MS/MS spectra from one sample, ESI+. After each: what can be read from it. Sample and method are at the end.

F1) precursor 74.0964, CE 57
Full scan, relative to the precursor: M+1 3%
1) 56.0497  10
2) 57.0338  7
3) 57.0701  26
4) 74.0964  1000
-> Composition C4H12N+; not identified further. Likely class: Organonitrogen compounds. Confidence 1.00. It comes off at 5.0 min.
Assigned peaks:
  m/z 74.0964 precursor
  m/z 57.0701 C4H9+ (loss of NH3)

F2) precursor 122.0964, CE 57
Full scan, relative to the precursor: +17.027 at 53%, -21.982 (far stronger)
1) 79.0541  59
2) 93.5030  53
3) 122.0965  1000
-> Composition C8H12N+; not identified further. A better scan would help confirm this. Confidence 0.98. It comes off at 5.0 min.
Assigned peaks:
  m/z 122.0965 precursor
  m/z 79.0541 C6H7+ (loss of C2H5N)

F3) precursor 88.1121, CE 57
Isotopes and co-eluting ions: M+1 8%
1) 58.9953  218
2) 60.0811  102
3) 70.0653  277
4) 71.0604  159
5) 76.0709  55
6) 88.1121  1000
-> Composition C5H14N+; not identified further. A better scan would help confirm this. It comes off at 5.1 min.

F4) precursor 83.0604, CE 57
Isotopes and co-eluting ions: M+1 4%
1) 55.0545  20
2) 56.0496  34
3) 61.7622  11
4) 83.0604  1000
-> C4H7N2+; most likely C4H6N2 as [M+H]+. No structure assigned. Confidence 0.93. It comes off at 5.1 min.
Chance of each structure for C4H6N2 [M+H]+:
  Fomepizole, Cc1cn[nH]c1 (35%)
  4-methylimidazole, Cc1cnc[nH]1 (5%)
  N-methylpyrazole, Cn1cccn1 (4%)
  5-methyl-1H-pyrazole, Cc1ccn[nH]1 (3%)
  1-Methylimidazole, Cn1ccnc1 (3%)
  not listed (50%)
Assigned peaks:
  m/z 83.0604 precursor
  m/z 56.0496 C3H6N+ (loss of HCN)

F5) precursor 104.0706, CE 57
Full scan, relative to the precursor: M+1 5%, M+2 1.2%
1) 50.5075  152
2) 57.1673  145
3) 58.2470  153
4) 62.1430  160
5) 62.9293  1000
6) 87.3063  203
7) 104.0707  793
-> Composition C4H10NO2+; not identified further. A better scan would help confirm this. Much of the strong signal is not assigned to this ion. It comes off at 5.0 min.

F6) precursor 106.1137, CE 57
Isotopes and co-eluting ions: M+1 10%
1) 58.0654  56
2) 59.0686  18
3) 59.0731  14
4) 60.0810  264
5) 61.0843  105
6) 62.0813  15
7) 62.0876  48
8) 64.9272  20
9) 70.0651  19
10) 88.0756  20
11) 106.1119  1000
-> [M]+ of C5H14NO, probably Choline, C[N+](C)(C)CCO. The selected precursor is its M+2 isotope peak. Confidence 0.87. It comes off at 5.2 min.

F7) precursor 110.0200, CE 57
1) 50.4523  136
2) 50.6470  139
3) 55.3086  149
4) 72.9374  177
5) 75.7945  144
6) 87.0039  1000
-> Probably not a sample metabolite as such: magnesium adduct ion, MgC2H4N3O+. A better scan would help confirm this. Confidence 0.90. It comes off at 5.0 min.

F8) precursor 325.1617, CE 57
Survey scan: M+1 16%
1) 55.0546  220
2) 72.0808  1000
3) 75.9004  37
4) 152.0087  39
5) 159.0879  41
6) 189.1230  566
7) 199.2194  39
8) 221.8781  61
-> [M+H]+ of C13H20N6O4; best candidate, uncertain: Valacyclovir, CC(C)C(N)C(=O)OCCOCn1cnc2c(O)nc(N)nc21. Confidence 0.57. It comes off at 4.9 min.
Chance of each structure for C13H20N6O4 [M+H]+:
  Valacyclovir, CC(C)C(N)C(=O)OCCOCn1cnc2c(O)nc(N)nc21 (57%)
  CC(C)C(N)C(=O)OCCOCn1c(N)nc2nc[nH]c2c1=O (4%)
  not listed (39%)
Assigned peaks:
  m/z 189.1230 C8H17N2O3+
  m/z 159.0879 C5H11N4O2+
  m/z 72.0808 C4H10N+
  m/z 55.0546 C4H7+

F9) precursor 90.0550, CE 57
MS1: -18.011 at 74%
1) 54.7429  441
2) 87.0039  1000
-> Composition C3H8NO2+; not identified further. A better scan would help confirm this. Much of the strong signal is not assigned to this ion. It comes off at 5.1 min.

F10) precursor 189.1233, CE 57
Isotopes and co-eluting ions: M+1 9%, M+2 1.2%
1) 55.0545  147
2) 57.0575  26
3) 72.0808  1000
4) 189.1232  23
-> [M+H]+ of C8H16N2O3; a weak lead is Val-L-Ala, CC(NC(=O)C(N)C(C)C)C(=O)O or something close to it. Confidence 0.59. It comes off at 5.0 min.
Chance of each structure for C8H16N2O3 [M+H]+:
  Val-L-Ala, CC(NC(=O)C(N)C(C)C)C(=O)O (59%)
  not listed (41%)
Assigned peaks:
  m/z 189.1232 precursor
  m/z 72.0808 C4H10N+
  m/z 55.0545 C4H7+

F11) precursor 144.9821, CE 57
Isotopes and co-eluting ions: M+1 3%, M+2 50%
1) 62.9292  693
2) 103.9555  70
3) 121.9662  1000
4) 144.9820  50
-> Reads as inorganic or metal-containing ion. Confidence 0.80. It comes off at 5.1 min.

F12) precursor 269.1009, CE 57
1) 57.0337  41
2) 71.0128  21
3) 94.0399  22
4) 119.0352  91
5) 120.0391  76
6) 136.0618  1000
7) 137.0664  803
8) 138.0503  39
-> Fragments with one fitting formula: 136.0618 C5H6N5+, 119.0352 C5H3N4+. No formula scored well. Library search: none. The spectrum may be mixed. It comes off at 5.0 min.

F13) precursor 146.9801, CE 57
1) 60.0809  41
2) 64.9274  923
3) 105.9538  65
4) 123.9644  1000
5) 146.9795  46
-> Reads as inorganic or metal-containing ion. Confidence 0.80. It comes off at 5.1 min.

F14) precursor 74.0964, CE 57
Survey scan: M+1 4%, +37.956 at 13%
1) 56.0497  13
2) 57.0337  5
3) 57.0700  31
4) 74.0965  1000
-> Composition C4H12N+; not identified further. Likely class: Organonitrogen compounds. Possibly formed in the source. Confidence 1.00. It comes off at 5.1 min.
Assigned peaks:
  m/z 74.0965 precursor
  m/z 57.0700 C4H9+ (loss of NH3)

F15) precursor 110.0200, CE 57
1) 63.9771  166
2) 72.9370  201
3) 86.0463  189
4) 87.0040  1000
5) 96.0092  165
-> Probably not a sample metabolite as such: magnesium adduct ion, MgC2H4N3O+. A better scan would help confirm this. Confidence 0.90. It comes off at 4.9 min.

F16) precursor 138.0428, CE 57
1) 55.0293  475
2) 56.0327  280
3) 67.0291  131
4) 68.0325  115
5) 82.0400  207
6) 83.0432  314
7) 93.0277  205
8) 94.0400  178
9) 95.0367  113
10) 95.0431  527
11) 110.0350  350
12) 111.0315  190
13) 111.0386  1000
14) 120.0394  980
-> Fragments with one fitting formula: 110.0350 C4H4N3O+, 94.0400 C4H4N3+, 82.0400 C3H4N3+, 67.0291 C3H3N2+, 55.0293 C2H3N2+. No formula scored well. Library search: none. The spectrum may be mixed. It comes off at 4.9 min.

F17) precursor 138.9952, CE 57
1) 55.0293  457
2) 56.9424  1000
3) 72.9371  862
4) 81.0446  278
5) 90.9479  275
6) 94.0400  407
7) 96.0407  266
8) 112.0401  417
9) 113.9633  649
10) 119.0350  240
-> Reads as inorganic or metal-containing ion. Confidence 0.80. It comes off at 4.9 min.

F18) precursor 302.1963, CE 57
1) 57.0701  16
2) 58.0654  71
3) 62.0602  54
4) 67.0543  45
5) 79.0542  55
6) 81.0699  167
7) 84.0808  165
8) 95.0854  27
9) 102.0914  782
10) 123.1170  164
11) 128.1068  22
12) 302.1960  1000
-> [M+H]+ of C15H27NO5; best candidate, uncertain: CC1(C)CC(OC(=O)CCC(=O)O)CC(C)(C)N1CCO. Confidence 0.63. It comes off at 5.2 min.
Chance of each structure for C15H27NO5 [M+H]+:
  CC1(C)CC(OC(=O)CCC(=O)O)CC(C)(C)N1CCO (63%)
  CC1(C)CC(O)CC(C)(C)N1CCOC(=O)CCC(=O)O (5%)
  CCON1C(C)(C)CC(OC(=O)CCC(=O)O)CC1(C)C (4%)
  CC(O)N1C(C)(C)CC(OC(=O)CCC(=O)O)CC1(C)C (3%)
  not listed (25%)
Assigned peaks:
  m/z 302.1960 precursor
  m/z 123.1170 C9H15+
  m/z 102.0914 C5H12NO+
  m/z 84.0808 C5H10N+
  m/z 81.0699 C6H9+
  m/z 79.0542 C6H7+
  m/z 67.0543 C5H7+
  m/z 62.0602 C2H8NO+
  m/z 58.0654 C3H8N+

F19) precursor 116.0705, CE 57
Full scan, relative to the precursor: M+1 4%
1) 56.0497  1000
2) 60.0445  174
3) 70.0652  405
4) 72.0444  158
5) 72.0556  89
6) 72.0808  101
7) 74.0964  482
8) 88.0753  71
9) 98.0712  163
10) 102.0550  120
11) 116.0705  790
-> [M+H]+ of C5H9NO2; best candidate, uncertain: Proline, O=C(O)C1CCCN1. Confidence 0.60. It comes off at 4.9 min.
Chance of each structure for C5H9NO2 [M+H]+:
  Proline, O=C(O)C1CCCN1 (60%)
  not listed (40%)
Assigned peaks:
  m/z 116.0705 precursor
  m/z 102.0550 C4H8NO2+ (loss of CH2)
  m/z 88.0753 C4H10NO+ (loss of CO)
  m/z 72.0808 C4H10N+ (loss of CO2)
  m/z 72.0444 C3H6NO+ (loss of C2H4O)
  m/z 70.0652 C4H8N+ (loss of CH2O2)
  m/z 60.0445 C2H6NO+ (loss of C3H4O)
  m/z 56.0497 C3H6N+ (loss of C2H4O2)

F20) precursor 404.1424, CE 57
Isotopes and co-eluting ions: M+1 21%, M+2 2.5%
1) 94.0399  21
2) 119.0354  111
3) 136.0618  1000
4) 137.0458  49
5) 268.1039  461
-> Formula candidates: C15H18N9O5+, score 0.82. The first would be C15H17N9O5 as [M+H]+. Assuming C15H18N9O5+: assigned ions: 268.1039 C10H14N5O4+, 137.0458 C5H5N4O+, 136.0618 C5H6N5+, 119.0354 C5H3N4+. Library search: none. It comes off at 5.0 min.

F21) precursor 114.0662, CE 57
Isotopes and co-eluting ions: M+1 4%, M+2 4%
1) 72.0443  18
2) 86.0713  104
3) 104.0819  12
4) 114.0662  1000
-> [M+H]+ of C4H7N3O, probably Creatinine, CN1CC(=O)NC1=N. Confidence 0.71. It comes off at 4.9 min.
Chance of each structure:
  Creatinine, CN1CC(=O)NC1=N as [M+H]+ (71%)
  Creatine, CN(CC(=O)O)C(=N)N as [M+H-H2O]+ (5%)
  not listed (24%)
Assigned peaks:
  m/z 114.0662 precursor
  m/z 86.0713 C3H8N3+ (loss of CO)
  m/z 72.0443 C3H6NO+ (loss of CH2N2)

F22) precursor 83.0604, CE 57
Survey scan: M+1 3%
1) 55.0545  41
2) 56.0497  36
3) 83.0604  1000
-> C4H7N2+; most likely C4H6N2 as [M+H]+. No structure assigned. It comes off at 4.9 min.

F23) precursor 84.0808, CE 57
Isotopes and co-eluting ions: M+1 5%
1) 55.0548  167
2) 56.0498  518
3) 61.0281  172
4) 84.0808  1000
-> C5H10N+; most likely C5H9N as [M+H]+. No structure assigned. Confidence 0.85. It comes off at 5.0 min.
Chance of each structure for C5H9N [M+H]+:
  Pentanenitrile, CCCCC#N (19%)
  2-methyl-1-azabicyclo[1.1.1]pentane, CC1C2CN1C2 (9%)
  2-Methylbutyronitrile, CCC(C)C#N (5%)
  not listed (67%)
Assigned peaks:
  m/z 84.0808 precursor
  m/z 56.0498 C3H6N+ (loss of C2H4)
  m/z 55.0548 C4H7+ (loss of CH3N)

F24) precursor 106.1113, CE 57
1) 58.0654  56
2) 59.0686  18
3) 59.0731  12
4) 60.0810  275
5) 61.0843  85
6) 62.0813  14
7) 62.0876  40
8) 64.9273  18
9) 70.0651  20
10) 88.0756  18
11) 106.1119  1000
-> Fragments with one fitting formula: 60.0810 C3H10N+. No formula scored well. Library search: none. It comes off at 5.2 min.

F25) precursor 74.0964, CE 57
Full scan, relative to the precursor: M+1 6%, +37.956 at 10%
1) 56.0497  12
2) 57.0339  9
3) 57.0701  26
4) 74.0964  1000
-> Composition C4H12N+; not identified further. Possibly formed in the source. Confidence 1.00. It comes off at 5.2 min.
Assigned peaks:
  m/z 74.0964 precursor
  m/z 57.0701 C4H9+ (loss of NH3)

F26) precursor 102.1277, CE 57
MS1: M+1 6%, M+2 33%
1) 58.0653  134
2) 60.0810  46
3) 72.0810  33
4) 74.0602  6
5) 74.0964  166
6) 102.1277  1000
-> [M+H]+ of C6H15N, probably Triethylamine, CCN(CC)CC. Likely class: Organonitrogen compounds. Confidence 0.76. It comes off at 5.1 min.
Chance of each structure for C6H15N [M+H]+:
  Triethylamine, CCN(CC)CC (76%)
  not listed (24%)
Assigned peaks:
  m/z 102.1277 precursor
  m/z 74.0964 C4H12N+ (loss of C2H4)
  m/z 72.0810 C4H10N+ (loss of C2H6)
  m/z 60.0810 C3H10N+ (loss of C3H6)
  m/z 58.0653 C3H8N+ (loss of C3H8)

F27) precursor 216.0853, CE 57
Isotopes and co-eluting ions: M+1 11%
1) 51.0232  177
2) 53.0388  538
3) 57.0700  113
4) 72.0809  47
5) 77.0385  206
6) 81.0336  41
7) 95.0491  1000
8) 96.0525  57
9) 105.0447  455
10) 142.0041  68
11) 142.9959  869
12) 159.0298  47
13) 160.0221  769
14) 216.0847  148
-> Precursor loses C4H8 to 160.0221. Fragments with one fitting formula: 105.0447 C6H5N2+, 95.0491 C6H7O+, 77.0385 C6H5+, 57.0700 C4H9+, 53.0388 C4H5+, 51.0232 C4H3+. No formula scored well. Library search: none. It comes off at 5.1 min.

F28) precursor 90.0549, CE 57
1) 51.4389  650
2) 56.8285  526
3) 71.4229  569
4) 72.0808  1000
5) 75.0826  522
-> Ion formula probably C3H8NO2+. A better scan would help confirm this. Much of the strong signal is not assigned to this ion. It comes off at 5.1 min.

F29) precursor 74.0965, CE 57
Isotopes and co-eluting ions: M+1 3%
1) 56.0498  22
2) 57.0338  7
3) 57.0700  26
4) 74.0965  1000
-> Composition C4H12N+; not identified further. It comes off at 5.0 min.

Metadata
Organism or sample type: Homo sapiens; Rickettsia parkeri
MS platform: Thermo Q Exactive HF hybrid Orbitrap
Material: A549 cells
Strain: A549
Time: 4 days
Treatment: Rickettsia parkeri infection
This injection: genotype: Rickettsia parkeri & human
Project: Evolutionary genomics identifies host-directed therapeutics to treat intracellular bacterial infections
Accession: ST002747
